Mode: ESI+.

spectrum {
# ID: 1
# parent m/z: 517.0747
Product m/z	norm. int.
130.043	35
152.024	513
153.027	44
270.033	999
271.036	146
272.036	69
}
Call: Tentative composition C16H20F2N6NaO6S2+. Likely class: Nucleoside and nucleotide analogues. Estimated probability 0.90. Observed at 36 s.

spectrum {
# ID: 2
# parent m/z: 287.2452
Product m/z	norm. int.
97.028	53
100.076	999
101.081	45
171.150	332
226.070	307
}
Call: C14H31N4O2+; most likely C14H30N4O2 as [M+H]+. No structure assigned. Likely class: Carboxylic acids and derivatives. Estimated probability 0.84. Observed at 18 s.
Possible structures for C14H30N4O2 [M+H]+ (probability): 0.33 N1,N12-Diacetylspermine, CC(=O)NCCCNCCCCNCCCNC(C)=O | 0.04 CC(=O)NCCCNCCCCN(CCCN)C(C)=O | 0.63 not listed
Peaks: m/z 100.076 C5H10NO+ | m/z 171.150 C9H19N2O+

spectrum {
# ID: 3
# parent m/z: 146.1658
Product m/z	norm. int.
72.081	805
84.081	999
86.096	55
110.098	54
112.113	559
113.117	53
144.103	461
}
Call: [M+H]+ of C7H19N3: spermidine, NCCCCNCCCN. Some main peaks are unassigned, so the spectrum may be mixed. Observed at 16 s.

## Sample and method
Organism: Homo sapiens
Acquired on: maXis
Preparation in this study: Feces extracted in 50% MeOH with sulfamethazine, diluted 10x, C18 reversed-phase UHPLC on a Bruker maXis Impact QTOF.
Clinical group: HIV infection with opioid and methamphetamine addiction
Method: C18 RP-UHPLC, Bruker maXis Impact
Extract: 50% methanol
Treatment: with buffer
Material: feces
Study: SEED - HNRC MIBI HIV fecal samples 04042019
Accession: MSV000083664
